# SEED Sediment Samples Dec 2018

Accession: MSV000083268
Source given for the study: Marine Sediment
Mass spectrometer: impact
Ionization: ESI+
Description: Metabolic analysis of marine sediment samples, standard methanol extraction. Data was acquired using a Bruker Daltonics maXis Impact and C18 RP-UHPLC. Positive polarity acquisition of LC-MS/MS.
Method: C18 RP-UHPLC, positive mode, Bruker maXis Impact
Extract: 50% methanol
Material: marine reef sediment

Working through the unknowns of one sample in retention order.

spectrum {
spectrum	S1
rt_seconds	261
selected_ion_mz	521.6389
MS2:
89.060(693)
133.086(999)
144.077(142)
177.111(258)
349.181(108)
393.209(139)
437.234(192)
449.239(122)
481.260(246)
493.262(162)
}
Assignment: By mass alone: 144.077 C5H10N3O2+, 133.086 C6H13O3+. No formula scored well. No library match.

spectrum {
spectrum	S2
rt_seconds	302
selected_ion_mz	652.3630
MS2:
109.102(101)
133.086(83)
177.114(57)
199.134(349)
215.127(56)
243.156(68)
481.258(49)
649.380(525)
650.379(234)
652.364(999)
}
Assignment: By mass alone: 133.086 C6H13O3+. No formula scored well. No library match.

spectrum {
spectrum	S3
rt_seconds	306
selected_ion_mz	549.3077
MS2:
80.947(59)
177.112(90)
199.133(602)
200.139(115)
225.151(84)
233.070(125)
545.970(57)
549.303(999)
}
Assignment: Candidate ion formulas, none certain: C31H41N4O5+ (81% of fragment height). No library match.

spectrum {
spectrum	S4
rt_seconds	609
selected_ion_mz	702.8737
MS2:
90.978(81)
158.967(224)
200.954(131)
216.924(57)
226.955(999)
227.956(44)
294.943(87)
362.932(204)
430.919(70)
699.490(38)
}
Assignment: Probably not a sample metabolite as such: salt cluster ion, C10O10F15Na6+. (p = 0.64)

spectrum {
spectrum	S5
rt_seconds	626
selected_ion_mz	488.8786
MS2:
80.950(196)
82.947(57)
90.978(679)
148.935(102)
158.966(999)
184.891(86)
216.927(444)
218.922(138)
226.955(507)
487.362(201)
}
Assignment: Reads as inorganic or metal-containing ion. (p = 0.80)

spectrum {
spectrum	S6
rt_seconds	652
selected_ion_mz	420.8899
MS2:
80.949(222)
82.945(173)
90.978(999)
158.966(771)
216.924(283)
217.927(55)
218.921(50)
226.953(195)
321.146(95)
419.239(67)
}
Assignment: Reads as inorganic or metal-containing ion. (p = 0.80)

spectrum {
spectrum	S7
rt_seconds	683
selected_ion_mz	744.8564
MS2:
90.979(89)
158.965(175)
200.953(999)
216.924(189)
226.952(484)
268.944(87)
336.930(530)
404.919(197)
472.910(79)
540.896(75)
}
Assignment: Probably not a sample metabolite as such: salt cluster ion, C8H13O22PNa11+. (p = 0.62)
